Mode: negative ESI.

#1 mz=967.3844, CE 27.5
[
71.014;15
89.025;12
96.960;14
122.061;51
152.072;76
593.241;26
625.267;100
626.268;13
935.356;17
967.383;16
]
By mass alone: 152.072 C8H10NO2-, 122.061 C7H8NO-, 89.025 C3H5O3-, 71.014 C3H3O2-. No confident formula. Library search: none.

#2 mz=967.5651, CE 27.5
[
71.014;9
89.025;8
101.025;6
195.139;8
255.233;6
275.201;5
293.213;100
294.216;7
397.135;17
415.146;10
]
By mass alone: 101.025 C4H5O3-, 89.025 C3H5O3-, 71.014 C3H3O2-. No confident formula. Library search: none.

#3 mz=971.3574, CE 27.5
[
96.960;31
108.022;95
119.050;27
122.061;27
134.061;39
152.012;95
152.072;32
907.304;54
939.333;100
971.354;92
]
Precursor loses CH4O to 939.333. By mass alone: 152.072 C8H10NO2-, 122.061 C7H8NO-. No confident formula. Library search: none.

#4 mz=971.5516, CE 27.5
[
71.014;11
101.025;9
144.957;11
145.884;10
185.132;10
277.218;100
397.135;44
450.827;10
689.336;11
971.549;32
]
By mass alone: 101.025 C4H5O3-, 71.014 C3H3O2-. No confident formula. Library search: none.

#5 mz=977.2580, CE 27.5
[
173.046;18 C7H9O5-
285.040;6 C15H9O6-
297.041;8 C16H9O6-
298.048;32 C16H10O6-•
309.041;17 C17H9O6-
327.051;10 C17H11O7-
429.082;7
489.104;10 C23H21O12-
609.146;100 C27H29O16-
610.149;9
]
Ion C44H49O25-, likely [M-H]- of C44H50O25; structure open. Estimated probability 0.82.

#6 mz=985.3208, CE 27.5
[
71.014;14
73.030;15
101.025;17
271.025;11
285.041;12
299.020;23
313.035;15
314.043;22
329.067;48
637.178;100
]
By mass alone: 101.025 C4H5O3-, 73.030 C3H5O2-, 71.014 C3H3O2-. No confident formula. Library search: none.

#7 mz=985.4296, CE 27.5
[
71.014;6 C3H3O2-
85.030;67 C4H5O2-
129.020;5 C5H5O4-
135.045;5 C8H7O2-
147.030;8 C5H7O5-
191.020;29 C6H7O7-
209.030;100 C6H9O8-
353.051;5 C15H13O10-
371.062;66 C15H15O11-
]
Best ion formula, uncertain: C47H69O22-. Estimated probability 0.57.

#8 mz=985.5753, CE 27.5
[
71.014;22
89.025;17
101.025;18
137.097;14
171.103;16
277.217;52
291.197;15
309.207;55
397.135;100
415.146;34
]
By mass alone: 171.103 C9H15O3-, 137.097 C9H13O-, 101.025 C4H5O3-, 89.025 C3H5O3-, 71.014 C3H3O2-. No confident formula. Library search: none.

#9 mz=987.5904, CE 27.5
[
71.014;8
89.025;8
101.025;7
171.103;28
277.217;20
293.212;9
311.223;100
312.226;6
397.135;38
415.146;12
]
By mass alone: 171.103 C9H15O3-, 101.025 C4H5O3-, 89.025 C3H5O3-, 71.014 C3H3O2-. No confident formula. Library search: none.

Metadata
Study organism: Phyllostachys edulis
Acquired on: Q Exactive
Data set: Reference metabolome of Phyllostachys edulis, several tissues, redundant spectra removed
